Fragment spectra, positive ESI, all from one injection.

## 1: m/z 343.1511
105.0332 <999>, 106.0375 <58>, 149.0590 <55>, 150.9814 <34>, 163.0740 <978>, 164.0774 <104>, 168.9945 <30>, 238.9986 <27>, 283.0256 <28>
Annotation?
[M+H]+ of C20H22O5; best candidate, uncertain: Di(propylene glycol) dibenzoate, CC(COCC(C)OC(=O)c1ccccc1)OC(=O)c1ccccc1. Likely class: Benzene and substituted derivatives. Estimated probability 0.60. RT = 12.5 min.
Peak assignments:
- 105.0332 C7H5O+
- 149.0590 C9H9O2+ (C11H14O3 lost)
- 163.0740 C10H11O2+ (C10H12O3 lost)
Possible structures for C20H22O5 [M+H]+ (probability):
- Di(propylene glycol) dibenzoate, CC(COCC(C)OC(=O)c1ccccc1)OC(=O)c1ccccc1 (60%)
- 2-(2-benzoyloxypropoxy)propyl benzoate, CC(COC(=O)c1ccccc1)OCC(C)OC(=O)c1ccccc1 (11%)
- 3-(3-benzoyloxypropoxy)propyl benzoate, O=C(OCCCOCCCOC(=O)c1ccccc1)c1ccccc1 (10%)
- 2-(1-benzoyloxypropan-2-yloxy)propyl benzoate, CC(COC(=O)c1ccccc1)OC(C)COC(=O)c1ccccc1 (9%)
- not listed (10%)

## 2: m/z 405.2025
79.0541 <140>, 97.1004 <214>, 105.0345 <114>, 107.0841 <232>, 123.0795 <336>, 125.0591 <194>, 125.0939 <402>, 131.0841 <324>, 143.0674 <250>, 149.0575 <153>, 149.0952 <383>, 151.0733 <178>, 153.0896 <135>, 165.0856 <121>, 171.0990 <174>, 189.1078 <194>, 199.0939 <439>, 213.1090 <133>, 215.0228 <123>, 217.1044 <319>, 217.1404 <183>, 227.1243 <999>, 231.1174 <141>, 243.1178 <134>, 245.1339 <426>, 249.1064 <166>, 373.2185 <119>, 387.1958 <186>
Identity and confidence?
Low-mass fragments fit 97.1004 C7H13+. Formula: undetermined. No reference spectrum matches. RT = 4.4 min

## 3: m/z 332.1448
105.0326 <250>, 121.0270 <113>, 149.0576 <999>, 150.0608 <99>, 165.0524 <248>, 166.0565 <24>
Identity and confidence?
Ranked ion formulas (unconfirmed): C13H22N3O7+, score 0.12. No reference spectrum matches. RT = 5.2 min

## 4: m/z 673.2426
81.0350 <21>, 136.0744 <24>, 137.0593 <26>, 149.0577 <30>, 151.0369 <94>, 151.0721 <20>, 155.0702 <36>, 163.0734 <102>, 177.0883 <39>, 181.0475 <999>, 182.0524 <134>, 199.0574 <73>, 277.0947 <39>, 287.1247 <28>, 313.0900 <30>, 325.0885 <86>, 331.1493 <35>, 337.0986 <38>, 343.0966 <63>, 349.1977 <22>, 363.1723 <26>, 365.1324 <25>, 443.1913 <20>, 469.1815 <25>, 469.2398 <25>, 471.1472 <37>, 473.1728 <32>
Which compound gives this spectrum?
Likely formula C34H40O14 ([M+H]+, ion C34H41O14+). This scan alone may not settle the call. Estimated probability 0.72. RT = 4.0 min.
Peak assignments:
- 151.0369 C8H7O3+
- 163.0734 C10H11O2+
- 181.0475 C9H9O4+
- 199.0574 C9H11O5+
- 343.0966 C22H15O4+

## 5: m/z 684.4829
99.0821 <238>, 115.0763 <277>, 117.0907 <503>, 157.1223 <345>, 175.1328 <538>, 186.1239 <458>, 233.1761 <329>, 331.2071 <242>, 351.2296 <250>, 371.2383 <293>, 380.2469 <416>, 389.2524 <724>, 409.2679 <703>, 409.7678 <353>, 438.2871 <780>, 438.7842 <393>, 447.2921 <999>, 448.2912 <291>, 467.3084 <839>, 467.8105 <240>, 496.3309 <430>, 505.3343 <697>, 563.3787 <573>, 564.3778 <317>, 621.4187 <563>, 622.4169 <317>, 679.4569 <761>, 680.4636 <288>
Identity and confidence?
Ranked ion formulas (unconfirmed): C41H66NO7+, score 0.16. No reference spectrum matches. RT = 11.4 min

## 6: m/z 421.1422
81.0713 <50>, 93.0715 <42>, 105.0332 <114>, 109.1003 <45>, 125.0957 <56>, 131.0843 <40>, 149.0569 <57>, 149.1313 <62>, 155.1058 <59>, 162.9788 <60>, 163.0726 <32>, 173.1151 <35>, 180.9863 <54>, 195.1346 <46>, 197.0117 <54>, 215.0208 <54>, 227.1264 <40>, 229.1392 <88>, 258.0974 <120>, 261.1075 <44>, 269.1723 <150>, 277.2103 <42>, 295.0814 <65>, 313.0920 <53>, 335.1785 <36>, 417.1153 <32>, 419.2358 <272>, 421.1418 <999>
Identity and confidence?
Ion formula probably C19H26NaO9+. This scan alone may not settle the call. RT = 4.5 min

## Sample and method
Sample origin: Homo sapiens
MS platform: maXis
Preparation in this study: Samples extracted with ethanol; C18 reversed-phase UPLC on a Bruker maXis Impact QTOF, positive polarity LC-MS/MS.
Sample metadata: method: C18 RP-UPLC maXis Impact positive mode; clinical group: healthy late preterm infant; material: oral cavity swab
